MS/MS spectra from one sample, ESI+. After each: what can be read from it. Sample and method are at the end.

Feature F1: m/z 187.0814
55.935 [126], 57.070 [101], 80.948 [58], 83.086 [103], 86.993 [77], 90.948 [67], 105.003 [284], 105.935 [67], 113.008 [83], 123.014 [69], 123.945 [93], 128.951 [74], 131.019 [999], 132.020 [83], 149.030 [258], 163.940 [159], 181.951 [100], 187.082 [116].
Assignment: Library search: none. No confident formula. Neutral losses: C4H8 to 131.019. tR 65 s.

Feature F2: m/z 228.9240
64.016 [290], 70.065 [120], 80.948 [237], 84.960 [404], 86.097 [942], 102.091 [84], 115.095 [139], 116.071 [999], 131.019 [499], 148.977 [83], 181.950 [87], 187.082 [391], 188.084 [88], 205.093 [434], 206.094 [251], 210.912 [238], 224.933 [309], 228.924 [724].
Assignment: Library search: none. No confident formula. tR 67 s.

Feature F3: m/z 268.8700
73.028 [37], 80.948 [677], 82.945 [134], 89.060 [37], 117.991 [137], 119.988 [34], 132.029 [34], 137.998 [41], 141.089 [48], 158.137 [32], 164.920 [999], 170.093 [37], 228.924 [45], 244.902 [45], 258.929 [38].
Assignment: Likely inorganic or metal-containing ion. Estimated probability 0.80. tR 67 s.

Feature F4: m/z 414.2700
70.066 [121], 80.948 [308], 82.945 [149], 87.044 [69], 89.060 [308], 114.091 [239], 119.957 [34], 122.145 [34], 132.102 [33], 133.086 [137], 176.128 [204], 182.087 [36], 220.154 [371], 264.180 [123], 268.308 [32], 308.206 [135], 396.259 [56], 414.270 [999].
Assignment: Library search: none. No confident formula. Neutral losses: H2O to 396.259. Fragments with one fitting formula: 114.091 C6H12NO+, 89.060 C4H9O2+, 70.066 C4H8N+. tR 68 s.

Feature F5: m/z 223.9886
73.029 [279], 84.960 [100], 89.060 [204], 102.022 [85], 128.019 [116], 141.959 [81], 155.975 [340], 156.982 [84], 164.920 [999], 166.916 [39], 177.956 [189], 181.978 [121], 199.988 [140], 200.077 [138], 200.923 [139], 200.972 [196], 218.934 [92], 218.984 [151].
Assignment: Likely inorganic or metal-containing ion. Estimated probability 0.80. tR 68 s.

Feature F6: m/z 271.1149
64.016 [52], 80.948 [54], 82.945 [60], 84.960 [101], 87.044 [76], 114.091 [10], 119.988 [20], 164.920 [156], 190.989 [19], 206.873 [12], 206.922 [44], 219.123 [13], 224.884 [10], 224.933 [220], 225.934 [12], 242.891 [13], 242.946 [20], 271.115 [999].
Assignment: Ion formula probably C11H20NaO6+. Another ion of the same compound would help confirm this. tR 69 s.

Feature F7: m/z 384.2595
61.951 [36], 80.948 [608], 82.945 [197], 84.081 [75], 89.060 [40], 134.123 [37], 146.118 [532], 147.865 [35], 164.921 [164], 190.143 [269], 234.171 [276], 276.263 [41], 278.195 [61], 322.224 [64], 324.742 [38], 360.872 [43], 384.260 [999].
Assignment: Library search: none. No confident formula. Fragments with one fitting formula: 146.118 C7H16NO2+, 89.060 C4H9O2+, 84.081 C5H10N+. tR 70 s.

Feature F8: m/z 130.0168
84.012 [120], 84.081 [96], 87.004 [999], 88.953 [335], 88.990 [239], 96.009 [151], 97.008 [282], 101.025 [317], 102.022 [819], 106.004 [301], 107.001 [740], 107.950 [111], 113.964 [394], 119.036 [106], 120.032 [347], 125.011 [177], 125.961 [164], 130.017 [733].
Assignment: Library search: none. No confident formula. Neutral losses: CO to 102.022, CH2O2 to 84.012. tR 72 s.

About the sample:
Source given for the study: environmental samples
MS platform: Q Exactive
Preparation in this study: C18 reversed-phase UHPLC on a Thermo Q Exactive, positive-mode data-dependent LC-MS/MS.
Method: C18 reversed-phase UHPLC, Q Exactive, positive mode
Dataset: EMP 500 Metabolomics
